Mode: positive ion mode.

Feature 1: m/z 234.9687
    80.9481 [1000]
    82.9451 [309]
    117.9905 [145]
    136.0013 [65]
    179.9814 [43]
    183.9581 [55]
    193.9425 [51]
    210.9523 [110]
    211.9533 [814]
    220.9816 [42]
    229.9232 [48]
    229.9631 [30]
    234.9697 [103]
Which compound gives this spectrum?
Reads as inorganic or metal-containing ion. Confidence 0.80. RT = 43 s

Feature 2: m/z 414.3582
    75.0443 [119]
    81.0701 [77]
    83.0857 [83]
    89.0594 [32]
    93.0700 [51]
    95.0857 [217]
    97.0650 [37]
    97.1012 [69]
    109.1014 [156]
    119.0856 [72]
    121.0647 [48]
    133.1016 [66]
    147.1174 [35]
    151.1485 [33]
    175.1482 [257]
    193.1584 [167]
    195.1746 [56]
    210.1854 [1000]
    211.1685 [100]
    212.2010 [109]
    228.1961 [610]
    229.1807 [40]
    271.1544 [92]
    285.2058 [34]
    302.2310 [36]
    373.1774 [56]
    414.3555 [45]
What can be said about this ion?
Tentative composition C24H48NO4+. Confidence 0.85. RT = 677 s.
Peaks: m/z 75.0443 C3H7O2+; m/z 81.0701 C6H9+; m/z 83.0857 C6H11+; m/z 93.0700 C7H9+; m/z 95.0857 C7H11+; m/z 97.1012 C7H13+; m/z 109.1014 C8H13+; m/z 119.0856 C9H11+; m/z 121.0647 C8H9O+; m/z 133.1016 C10H13+; m/z 175.1482 C13H19+; m/z 193.1584 C13H21O+; m/z 195.1746 C13H23O+; m/z 210.1854 C13H24NO+; m/z 212.2010 C13H26NO+; m/z 228.1961 C13H26NO2+; m/z 229.1807 C13H25O3+; m/z 414.3555 precursor

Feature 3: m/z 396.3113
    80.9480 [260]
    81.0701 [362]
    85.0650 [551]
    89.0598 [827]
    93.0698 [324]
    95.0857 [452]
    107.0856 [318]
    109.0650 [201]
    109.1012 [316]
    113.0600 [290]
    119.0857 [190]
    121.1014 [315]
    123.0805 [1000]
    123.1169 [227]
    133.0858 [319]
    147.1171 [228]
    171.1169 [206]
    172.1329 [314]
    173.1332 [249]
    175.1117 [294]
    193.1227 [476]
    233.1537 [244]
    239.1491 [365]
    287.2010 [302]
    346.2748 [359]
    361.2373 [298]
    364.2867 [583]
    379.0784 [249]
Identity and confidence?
Tentative composition C23H42NO4+. Confidence 0.88. RT = 619 s.
Peaks: m/z 81.0701 C6H9+; m/z 85.0650 C5H9O+; m/z 93.0698 C7H9+; m/z 95.0857 C7H11+; m/z 107.0856 C8H11+; m/z 109.0650 C7H9O+; m/z 109.1012 C8H13+; m/z 113.0600 C6H9O2+; m/z 119.0857 C9H11+; m/z 121.1014 C9H13+; m/z 123.0805 C8H11O+; m/z 123.1169 C9H15+; m/z 147.1171 C11H15+; m/z 171.1169 C13H15+; m/z 172.1329 C9H18NO2+; m/z 173.1332 C13H17+; m/z 175.1117 C12H15O+; m/z 193.1227 C12H17O2+; m/z 346.2748 C22H36NO2+ (loss of CH6O2)

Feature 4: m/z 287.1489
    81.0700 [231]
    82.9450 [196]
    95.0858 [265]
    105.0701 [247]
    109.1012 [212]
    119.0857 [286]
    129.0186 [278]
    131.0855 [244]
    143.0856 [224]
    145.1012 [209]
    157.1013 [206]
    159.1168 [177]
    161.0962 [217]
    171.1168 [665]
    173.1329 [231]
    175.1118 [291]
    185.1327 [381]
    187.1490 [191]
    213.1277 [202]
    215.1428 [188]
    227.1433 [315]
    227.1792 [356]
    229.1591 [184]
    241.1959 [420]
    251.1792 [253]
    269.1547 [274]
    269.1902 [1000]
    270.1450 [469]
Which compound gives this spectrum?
Tentative composition C14H23O6+. This spectrum alone may not be enough to confirm it. RT = 638 s

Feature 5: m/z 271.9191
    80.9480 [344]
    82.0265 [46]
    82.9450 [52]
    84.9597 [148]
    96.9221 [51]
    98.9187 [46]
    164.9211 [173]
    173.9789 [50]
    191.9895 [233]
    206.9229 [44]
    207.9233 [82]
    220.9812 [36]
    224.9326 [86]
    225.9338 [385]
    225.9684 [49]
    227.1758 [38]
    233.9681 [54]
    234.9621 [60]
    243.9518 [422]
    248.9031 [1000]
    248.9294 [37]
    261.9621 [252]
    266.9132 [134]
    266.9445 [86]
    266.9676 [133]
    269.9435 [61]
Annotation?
Reads as inorganic or metal-containing ion. Confidence 0.65. RT = 48 s

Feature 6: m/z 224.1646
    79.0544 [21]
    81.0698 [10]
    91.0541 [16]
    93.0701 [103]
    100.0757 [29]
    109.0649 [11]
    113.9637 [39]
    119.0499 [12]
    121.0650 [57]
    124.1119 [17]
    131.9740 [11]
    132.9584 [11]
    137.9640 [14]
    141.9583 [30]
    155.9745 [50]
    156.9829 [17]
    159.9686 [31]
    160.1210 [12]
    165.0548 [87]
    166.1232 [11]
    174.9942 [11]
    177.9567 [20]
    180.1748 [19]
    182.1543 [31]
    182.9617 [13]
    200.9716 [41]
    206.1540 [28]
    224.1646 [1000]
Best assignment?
Likely formula C13H21NO2 ([M+H]+, ion C13H22NO2+). RT = 436 s

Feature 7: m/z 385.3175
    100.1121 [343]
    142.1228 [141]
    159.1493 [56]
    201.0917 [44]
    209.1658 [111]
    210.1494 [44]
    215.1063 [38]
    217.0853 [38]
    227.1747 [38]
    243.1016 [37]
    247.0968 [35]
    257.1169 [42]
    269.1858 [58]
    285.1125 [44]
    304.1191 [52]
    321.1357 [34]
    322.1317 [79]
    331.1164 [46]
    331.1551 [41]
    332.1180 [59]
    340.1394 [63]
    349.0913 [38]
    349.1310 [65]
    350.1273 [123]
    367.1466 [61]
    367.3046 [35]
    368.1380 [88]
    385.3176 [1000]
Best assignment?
Composition C20H41N4O3+; not identified further. A better scan would help confirm this. RT = 206 s

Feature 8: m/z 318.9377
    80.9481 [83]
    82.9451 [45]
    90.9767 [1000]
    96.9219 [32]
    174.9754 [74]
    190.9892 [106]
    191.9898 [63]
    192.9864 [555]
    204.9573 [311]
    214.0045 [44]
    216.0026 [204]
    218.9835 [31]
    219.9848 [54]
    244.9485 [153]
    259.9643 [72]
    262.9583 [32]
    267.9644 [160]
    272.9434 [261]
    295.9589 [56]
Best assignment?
Reads as inorganic or metal-containing ion. Confidence 0.80. RT = 56 s

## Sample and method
Source given for the study: environmental samples
Acquired on: Q Exactive
Setting: coral reef
Material: reef water dissolved organic matter
Project: Moorea2021 Diel PearlJam Recharge
MassIVE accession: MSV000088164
